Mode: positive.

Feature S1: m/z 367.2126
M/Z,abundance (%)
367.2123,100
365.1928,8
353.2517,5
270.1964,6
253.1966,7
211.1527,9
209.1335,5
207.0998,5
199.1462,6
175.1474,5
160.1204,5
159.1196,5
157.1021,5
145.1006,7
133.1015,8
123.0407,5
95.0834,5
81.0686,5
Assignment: Tentative composition C20H31O6+. A better scan would help confirm this. Retention time: 4.5 min.
Peak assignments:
  81.0686 C6H9+
  133.1015 C10H13+
  145.1006 C11H13+
  157.1021 C12H13+
  175.1474 C13H19+
  199.1462 C15H19+
  207.0998 C12H15O3+
  253.1966 C19H25+
  367.2123 precursor

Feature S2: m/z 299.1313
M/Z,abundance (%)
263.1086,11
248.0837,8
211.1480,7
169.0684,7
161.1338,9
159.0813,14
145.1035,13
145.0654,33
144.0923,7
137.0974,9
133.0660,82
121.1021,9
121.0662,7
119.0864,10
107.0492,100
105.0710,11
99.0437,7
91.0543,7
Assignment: Tentative composition C18H19O4+. Retention time: 4.6 min.
Peak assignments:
  91.0543 C7H7+
  99.0437 C5H7O2+
  105.0710 C8H9+
  107.0492 C7H7O+
  119.0864 C9H11+
  121.0662 C8H9O+
  121.1021 C9H13+
  133.0660 C9H9O+
  137.0974 C9H13O+
  145.0654 C10H9O+
  159.0813 C11H11O+
  211.1480 C16H19+ (C2O4 lost)
  263.1086 C18H15O2+ (2 H2O lost)

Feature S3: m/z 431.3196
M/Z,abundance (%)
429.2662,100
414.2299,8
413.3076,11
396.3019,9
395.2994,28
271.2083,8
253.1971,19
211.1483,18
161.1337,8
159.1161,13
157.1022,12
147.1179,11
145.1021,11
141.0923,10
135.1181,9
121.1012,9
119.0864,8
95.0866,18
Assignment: Ion formula C27H43O4+; adduct and structure open. A better scan would help confirm this. Retention time: 4.6 min.
Peak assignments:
  95.0866 C7H11+
  119.0864 C9H11+
  121.1012 C9H13+
  135.1181 C10H15+
  141.0923 C8H13O2+
  145.1021 C11H13+
  147.1179 C11H15+
  157.1022 C12H13+
  159.1161 C12H15+
  161.1337 C12H17+
  211.1483 C16H19+
  253.1971 C19H25+
  271.2083 C19H27O+
  395.2994 C27H39O2+ (2 H2O lost)
  413.3076 C27H41O3+ (H2O lost)

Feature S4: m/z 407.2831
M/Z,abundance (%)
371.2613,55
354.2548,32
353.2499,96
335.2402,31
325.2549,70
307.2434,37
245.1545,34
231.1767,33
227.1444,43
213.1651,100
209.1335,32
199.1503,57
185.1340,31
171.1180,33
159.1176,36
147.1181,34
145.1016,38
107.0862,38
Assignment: Ion C24H39O5+, likely [M+H]+ of C24H38O5; structure open. A better scan would help confirm this. Retention time: 4.6 min.
Structure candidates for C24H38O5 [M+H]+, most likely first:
  3-Dehydrocholic acid, CC(CCC(=O)O)C1CCC2C3C(O)CC4CC(=O)CCC4(C)C3CC(O)C12C (23%)
  6alpha,7alpha-Dihydroxy-3-oxo-5beta-cholan-24-oic Acid, CC(CCC(=O)O)C1CCC2C3C(O)C(O)C4CC(=O)CCC4(C)C3CCC12C (7%)
  6beta,12alpha-Dihydroxy-3-oxo-5beta-cholan-24-oic Acid, CC(CCC(=O)O)C1CCC2C3CC(O)C4CC(=O)CCC4(C)C3CC(O)C12C (5%)
  3alpha,12beta-Dihydroxy-11-oxo-5beta-cholan-24-oic Acid, CC(CCC(=O)O)C1CCC2C3CCC4CC(O)CCC4(C)C3C(=O)C(O)C12C (3%)
  other (62%)
Peak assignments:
  107.0862 C8H11+
  145.1016 C11H13+
  147.1181 C11H15+
  159.1176 C12H15+
  171.1180 C13H15+
  185.1340 C14H17+
  199.1503 C15H19+
  209.1335 C16H17+
  213.1651 C16H21+
  231.1767 C16H23O+
  245.1545 C16H21O2+
  307.2434 C23H31+
  325.2549 C23H33O+ (CH6O4 lost)
  335.2402 C24H31O+ (H8O4 lost)
  353.2499 C24H33O2+ (3 H2O lost)
  371.2613 C24H35O3+ (2 H2O lost)

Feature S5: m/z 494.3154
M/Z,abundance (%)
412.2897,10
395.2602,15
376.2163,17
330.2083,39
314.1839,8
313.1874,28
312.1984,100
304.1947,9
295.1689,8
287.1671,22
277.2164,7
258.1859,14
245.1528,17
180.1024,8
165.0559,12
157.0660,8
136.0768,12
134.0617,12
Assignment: Ion C27H44NO7+, likely [M+H]+ of C27H43NO7; structure open. A better scan would help confirm this. Retention time: 4.6 min.
Peak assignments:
  134.0617 C8H8NO+
  136.0768 C8H10NO+
  157.0660 C11H9O+
  165.0559 C9H9O3+
  180.1024 C10H14NO2+
  245.1528 C16H21O2+
  258.1859 C17H24NO+
  277.2164 C18H29O2+
  287.1671 C18H23O3+
  304.1947 C18H26NO3+
  330.2083 C20H28NO3+
  376.2163 C21H30NO5+
  395.2602 C26H35O3+ (CH9NO4 lost)
  412.2897 C26H38NO3+ (CH6O4 lost)

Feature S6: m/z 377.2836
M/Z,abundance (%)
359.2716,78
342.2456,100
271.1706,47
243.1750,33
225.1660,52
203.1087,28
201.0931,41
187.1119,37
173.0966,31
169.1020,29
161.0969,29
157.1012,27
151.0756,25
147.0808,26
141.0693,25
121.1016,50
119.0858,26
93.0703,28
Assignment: Ion C22H37N2O3+, likely [M+H]+ of C22H36N2O3; structure open. Retention time: 4.7 min.
Peak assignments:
  93.0703 C7H9+
  119.0858 C9H11+
  121.1016 C9H13+
  141.0693 C11H9+
  147.0808 C10H11O+
  151.0756 C9H11O2+
  157.1012 C12H13+
  161.0969 C11H13O+
  169.1020 C13H13+
  173.0966 C12H13O+
  187.1119 C13H15O+
  201.0931 C13H13O2+
  203.1087 C13H15O2+
  243.1750 C17H23O+
  342.2456 C22H32NO2+ (H2O + NH3 lost)
  359.2716 C22H35N2O2+ (H2O lost)

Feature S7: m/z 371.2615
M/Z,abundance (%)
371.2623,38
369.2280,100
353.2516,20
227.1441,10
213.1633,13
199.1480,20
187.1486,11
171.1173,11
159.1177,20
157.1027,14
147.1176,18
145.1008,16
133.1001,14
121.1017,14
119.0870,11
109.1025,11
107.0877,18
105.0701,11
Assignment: Ion formula C24H35O3+; adduct and structure open. Class: Steroids and steroid derivatives. Retention time: 4.7 min.
Peak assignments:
  105.0701 C8H9+
  109.1025 C8H13+
  119.0870 C9H11+
  121.1017 C9H13+
  133.1001 C10H13+
  145.1008 C11H13+
  147.1176 C11H15+
  157.1027 C12H13+
  159.1177 C12H15+
  171.1173 C13H15+
  187.1486 C14H19+
  199.1480 C15H19+
  213.1633 C16H21+
  227.1441 C16H19O+
  353.2516 C24H33O2+ (H2O lost)
  371.2623 precursor

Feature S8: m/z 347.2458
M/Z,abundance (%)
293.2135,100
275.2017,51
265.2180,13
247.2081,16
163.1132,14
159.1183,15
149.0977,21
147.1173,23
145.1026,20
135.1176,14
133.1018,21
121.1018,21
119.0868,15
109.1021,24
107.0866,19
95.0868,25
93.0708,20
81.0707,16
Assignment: Ion C18H35O6+, likely [M+H]+ of C18H34O6; structure open. A better scan would help confirm this. Retention time: 4.7 min.
Structure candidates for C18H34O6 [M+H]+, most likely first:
  Phloionic acid, O=C(O)CCCCCCCC(O)C(O)CCCCCCCC(=O)O (23%)
  other (77%)
Peak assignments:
  81.0707 C6H9+
  93.0708 C7H9+
  95.0868 C7H11+
  107.0866 C8H11+
  109.1021 C8H13+
  119.0868 C9H11+
  121.1018 C9H13+
  133.1018 C10H13+
  135.1176 C10H15+
  145.1026 C11H13+
  147.1173 C11H15+
  149.0977 C10H13O+
  159.1183 C12H15+
  163.1132 C11H15O+
  247.2081 C17H27O+
  265.2180 C17H29O2+ (CH6O4 lost)
  275.2017 C18H27O2+ (H8O4 lost)
  293.2135 C18H29O3+ (3 H2O lost)

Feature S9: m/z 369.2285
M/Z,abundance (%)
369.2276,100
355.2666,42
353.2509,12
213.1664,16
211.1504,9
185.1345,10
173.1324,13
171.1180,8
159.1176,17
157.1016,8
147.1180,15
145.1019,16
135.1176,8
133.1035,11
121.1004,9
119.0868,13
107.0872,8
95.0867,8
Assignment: Tentative composition C20H33O6+. Another ion of the same compound would help confirm this. Retention time: 4.7 min.
Peak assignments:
  95.0867 C7H11+
  107.0872 C8H11+
  119.0868 C9H11+
  121.1004 C9H13+
  135.1176 C10H15+
  145.1019 C11H13+
  147.1180 C11H15+
  157.1016 C12H13+
  159.1176 C12H15+
  171.1180 C13H15+
  173.1324 C13H17+
  185.1345 C14H17+
  369.2276 precursor

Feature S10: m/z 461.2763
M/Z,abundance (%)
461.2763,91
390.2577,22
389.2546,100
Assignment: Tentatively CCCCCCOCCOCCOCCOCCOCCOCCOCCC(=O)O or a related isomer (C21H42O9, [M+Na]+). Retention time: 4.7 min.
Structure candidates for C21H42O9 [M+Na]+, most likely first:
  CCCCCCOCCOCCOCCOCCOCCOCCOCCC(=O)O (41%)
  CC(O)COC(C)COC(C)COC(C)COC(C)COC(C)COCCC(=O)O (8%)
  other (51%)

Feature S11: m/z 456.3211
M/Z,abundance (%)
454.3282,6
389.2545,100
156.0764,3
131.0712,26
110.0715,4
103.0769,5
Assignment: Ion C21H46NO9+, likely [M+NH4]+ of C21H42O9; structure open. A better scan would help confirm this. Retention time: 4.7 min.
Peak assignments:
  103.0769 C5H11O2+
  131.0712 C6H11O3+
  389.2545 C20H37O7+ (CH9NO2 lost)

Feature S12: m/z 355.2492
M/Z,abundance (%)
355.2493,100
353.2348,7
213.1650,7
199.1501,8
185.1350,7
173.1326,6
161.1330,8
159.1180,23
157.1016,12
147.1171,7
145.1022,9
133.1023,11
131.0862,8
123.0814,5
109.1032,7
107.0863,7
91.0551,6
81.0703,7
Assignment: Tentative composition C20H35O5+. Retention time: 4.8 min.
Peak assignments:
  81.0703 C6H9+
  91.0551 C7H7+
  107.0863 C8H11+
  109.1032 C8H13+
  123.0814 C8H11O+
  131.0862 C10H11+
  133.1023 C10H13+
  145.1022 C11H13+
  147.1171 C11H15+
  157.1016 C12H13+
  159.1180 C12H15+
  161.1330 C12H17+
  173.1326 C13H17+
  355.2493 precursor

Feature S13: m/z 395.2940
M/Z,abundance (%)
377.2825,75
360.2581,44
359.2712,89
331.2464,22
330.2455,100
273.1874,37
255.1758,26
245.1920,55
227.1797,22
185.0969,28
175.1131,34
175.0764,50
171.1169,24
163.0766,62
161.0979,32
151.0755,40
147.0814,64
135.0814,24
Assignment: Ion C22H39N2O4+, likely [M+H]+ of C22H38N2O4; structure open. A better scan would help confirm this. Retention time: 4.9 min.
Peak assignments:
  135.0814 C9H11O+
  147.0814 C10H11O+
  151.0755 C9H11O2+
  161.0979 C11H13O+
  163.0766 C10H11O2+
  171.1169 C13H15+
  175.0764 C11H11O2+
  175.1131 C12H15O+
  185.0969 C13H13O+
  245.1920 C17H25O+
  330.2455 C21H32NO2+ (CH7NO2 lost)
  359.2712 C22H35N2O2+ (2 H2O lost)
  360.2581 C22H34NO3+ (H2O + NH3 lost)
  377.2825 C22H37N2O3+ (H2O lost)

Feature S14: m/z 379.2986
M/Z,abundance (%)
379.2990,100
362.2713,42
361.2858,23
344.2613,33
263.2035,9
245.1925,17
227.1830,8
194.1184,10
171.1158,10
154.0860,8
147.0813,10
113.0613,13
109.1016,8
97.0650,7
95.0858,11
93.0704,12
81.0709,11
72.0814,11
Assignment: Tentative composition C22H39N2O3+. A better scan would help confirm this. Retention time: 4.9 min.
Peak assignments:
  72.0814 C4H10N+
  81.0709 C6H9+
  93.0704 C7H9+
  95.0858 C7H11+
  97.0650 C6H9O+
  109.1016 C8H13+
  113.0613 C6H9O2+
  147.0813 C10H11O+
  154.0860 C8H12NO2+
  171.1158 C13H15+
  194.1184 C11H16NO2+
  245.1925 C17H25O+
  263.2035 C17H27O2+
  344.2613 C22H34NO2+ (H2O + NH3 lost)
  361.2858 C22H37N2O2+ (H2O lost)
  362.2713 C22H36NO3+ (NH3 lost)
  379.2990 precursor

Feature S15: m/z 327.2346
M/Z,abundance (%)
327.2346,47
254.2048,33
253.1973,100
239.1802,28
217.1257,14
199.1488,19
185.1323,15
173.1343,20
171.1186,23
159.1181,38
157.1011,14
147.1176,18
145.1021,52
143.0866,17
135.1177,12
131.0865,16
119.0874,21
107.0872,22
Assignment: Tentative composition C22H31O2+. Retention time: 4.9 min.
Peak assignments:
  107.0872 C8H11+
  119.0874 C9H11+
  131.0865 C10H11+
  135.1177 C10H15+
  143.0866 C11H11+
  145.1021 C11H13+
  147.1176 C11H15+
  157.1011 C12H13+
  159.1181 C12H15+
  171.1186 C13H15+
  173.1343 C13H17+
  185.1323 C14H17+
  199.1488 C15H19+
  239.1802 C18H23+ (C4H8O2 lost)
  253.1973 C19H25+ (C3H6O2 lost)
  327.2346 precursor

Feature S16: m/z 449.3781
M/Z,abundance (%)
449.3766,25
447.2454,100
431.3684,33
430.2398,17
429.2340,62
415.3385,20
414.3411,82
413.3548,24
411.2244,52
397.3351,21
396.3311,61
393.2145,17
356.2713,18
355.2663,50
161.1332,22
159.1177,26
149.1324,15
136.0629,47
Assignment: Ion C27H49N2O3+, likely [M+H]+ of C27H48N2O3; structure open. Class: Steroids and steroid derivatives. A better scan would help confirm this. Retention time: 4.9 min.
Peak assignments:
  149.1324 C11H17+
  159.1177 C12H15+
  161.1332 C12H17+
  396.3311 C27H42NO+ (2 H2O + NH3 lost)
  413.3548 C27H45N2O+ (2 H2O lost)
  414.3411 C27H44NO2+ (H2O + NH3 lost)
  431.3684 C27H47N2O2+ (H2O lost)
  449.3766 precursor

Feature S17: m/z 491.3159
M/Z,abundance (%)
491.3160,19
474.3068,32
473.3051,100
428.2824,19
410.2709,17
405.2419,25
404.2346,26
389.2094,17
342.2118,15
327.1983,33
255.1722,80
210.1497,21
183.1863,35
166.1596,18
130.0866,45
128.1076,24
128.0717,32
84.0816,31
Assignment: Tentative composition C27H43N2O6+. A better scan would help confirm this. Retention time: 5.0 min.
Peak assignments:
  84.0816 C5H10N+
  128.0717 C6H10NO2+
  128.1076 C7H14NO+
  130.0866 C6H12NO2+
  166.1596 C11H20N+
  183.1863 C11H23N2+
  210.1497 C12H20NO2+
  327.1983 C21H27O3+
  389.2094 C21H29N2O5+
  410.2709 C26H36NO3+ (CH7NO3 lost)
  428.2824 C26H38NO4+ (CH5NO2 lost)
  473.3051 C27H41N2O5+ (H2O lost)
  491.3160 precursor

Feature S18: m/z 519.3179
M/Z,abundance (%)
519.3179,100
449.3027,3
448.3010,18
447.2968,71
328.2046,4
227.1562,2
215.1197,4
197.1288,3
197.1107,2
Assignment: Ion C24H48NaO10+, likely [M+Na]+ of C24H48O10; structure open. Class: Carboxylic acids and derivatives. Retention time: 5.0 min.
Structure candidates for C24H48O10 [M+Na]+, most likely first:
  CC(O)COC(C)COC(C)COC(C)COC(C)COC(C)COC(C)COCCC(=O)O (22%)
  CC(O)COC(C)COC(C)COC(C)COC(C)COC(C)COC(C)COC(C)C(=O)O (in silico) (4%)
  CCCCCCCOCCOCCOCCOCCOCCOCCOCCOCCC(=O)O (3%)
  CC(CO)OCC(C)OCC(C)OCC(C)OCC(C)OCC(C)OCC(C)OCCC(=O)O (in silico) (3%)
  other (68%)

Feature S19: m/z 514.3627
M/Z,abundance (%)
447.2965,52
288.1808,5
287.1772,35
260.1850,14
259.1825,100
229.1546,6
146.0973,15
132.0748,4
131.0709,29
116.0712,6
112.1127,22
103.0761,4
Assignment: Tentative composition C24H52NO10+. A better scan would help confirm this. Retention time: 5.1 min.

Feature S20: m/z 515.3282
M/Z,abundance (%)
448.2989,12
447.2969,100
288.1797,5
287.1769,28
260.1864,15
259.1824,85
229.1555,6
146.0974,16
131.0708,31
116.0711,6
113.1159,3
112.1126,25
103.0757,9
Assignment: Ion C28H43N4O5+, likely [M+H]+ of C28H42N4O5; structure open. Class: Carboxylic acids and derivatives. Retention time: 5.1 min.
Peak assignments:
  103.0757 C5H11O2+
  112.1126 C7H14N+
  116.0711 C5H10NO2+
  131.0708 C6H11O3+
  146.0974 C10H12N+
  229.1555 C11H21N2O3+
  259.1824 C16H23N2O+
  287.1769 C17H23N2O2+
  447.2969 C24H39N4O4+ (C4H4O lost)

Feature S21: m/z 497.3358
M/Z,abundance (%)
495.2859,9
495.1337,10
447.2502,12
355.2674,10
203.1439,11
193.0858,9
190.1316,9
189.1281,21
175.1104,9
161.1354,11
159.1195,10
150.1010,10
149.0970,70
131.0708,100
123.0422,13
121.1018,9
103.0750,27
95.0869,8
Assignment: Ion C24H49O10+, likely [M+H]+ of C24H48O10; structure open. Class: Carboxylic acids and derivatives. Another ion of the same compound would help confirm this. Retention time: 5.1 min.
Peak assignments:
  95.0869 C7H11+
  103.0750 C5H11O2+
  121.1018 C9H13+
  131.0708 C6H11O3+
  149.0970 C10H13O+
  175.1104 C12H15O+
  189.1281 C13H17O+
  193.0858 C11H13O3+
  203.1439 C14H19O+

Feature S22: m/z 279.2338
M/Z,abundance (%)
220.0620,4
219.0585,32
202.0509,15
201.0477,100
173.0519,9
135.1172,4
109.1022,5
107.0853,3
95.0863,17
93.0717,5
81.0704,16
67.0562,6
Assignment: Ion formula C18H31O2+; adduct and structure open. A better scan would help confirm this. Some main peaks are unassigned, so the spectrum may be mixed. Retention time: 5.1 min.

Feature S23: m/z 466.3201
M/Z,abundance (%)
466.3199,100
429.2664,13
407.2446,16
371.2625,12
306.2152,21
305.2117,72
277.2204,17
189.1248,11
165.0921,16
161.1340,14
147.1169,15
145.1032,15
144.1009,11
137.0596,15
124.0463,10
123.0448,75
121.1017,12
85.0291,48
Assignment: Tentative composition C26H44NO6+. A better scan would help confirm this. Retention time: 5.2 min.
Peak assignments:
  85.0291 C4H5O2+
  121.1017 C9H13+
  123.0448 C7H7O2+
  137.0596 C8H9O2+
  144.1009 C7H14NO2+
  145.1032 C11H13+
  147.1169 C11H15+
  161.1340 C12H17+
  165.0921 C10H13O2+
  305.2117 C19H29O3+
  371.2625 C24H35O3+ (C2H9NO3 lost)
  407.2446 C23H35O6+ (C3H9N lost)
  466.3199 precursor

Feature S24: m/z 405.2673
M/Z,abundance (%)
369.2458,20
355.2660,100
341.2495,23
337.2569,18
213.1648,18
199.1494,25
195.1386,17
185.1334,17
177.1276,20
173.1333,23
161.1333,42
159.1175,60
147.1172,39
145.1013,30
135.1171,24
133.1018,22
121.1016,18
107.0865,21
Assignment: Ion formula C24H37O5+; adduct and structure open. Class: Steroids and steroid derivatives. Retention time: 5.2 min.
Peak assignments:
  107.0865 C8H11+
  121.1016 C9H13+
  133.1018 C10H13+
  135.1171 C10H15+
  145.1013 C11H13+
  147.1172 C11H15+
  159.1175 C12H15+
  161.1333 C12H17+
  173.1333 C13H17+
  177.1276 C12H17O+
  185.1334 C14H17+
  195.1386 C12H19O2+
  199.1494 C15H19+
  213.1648 C16H21+
  341.2495 C23H33O2+ (CH2O2 + H2O lost)
  369.2458 C24H33O3+ (2 H2O lost)

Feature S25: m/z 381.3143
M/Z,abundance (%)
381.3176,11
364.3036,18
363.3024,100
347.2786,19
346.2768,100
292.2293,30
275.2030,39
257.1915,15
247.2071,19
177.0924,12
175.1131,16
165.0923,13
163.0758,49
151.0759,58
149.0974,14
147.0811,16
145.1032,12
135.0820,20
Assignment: Tentative composition C22H41N2O3+. Retention time: 5.2 min.
Peak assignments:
  135.0820 C9H11O+
  145.1032 C11H13+
  147.0811 C10H11O+
  149.0974 C10H13O+
  151.0759 C9H11O2+
  163.0758 C10H11O2+
  165.0923 C10H13O2+
  175.1131 C12H15O+
  177.0924 C11H13O2+
  247.2071 C17H27O+
  292.2293 C18H30NO2+ (C4H11NO lost)
  346.2768 C22H36NO2+ (H2O + NH3 lost)
  363.3024 C22H39N2O2+ (H2O lost)

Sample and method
Organism or sample type: Mus musculus
Instrument: maXis
Preparation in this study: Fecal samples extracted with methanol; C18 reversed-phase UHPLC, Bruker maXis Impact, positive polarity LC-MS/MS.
Material: feces
Method: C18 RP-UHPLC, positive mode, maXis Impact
Extract: methanol
Title: SEED Mouse Fecal
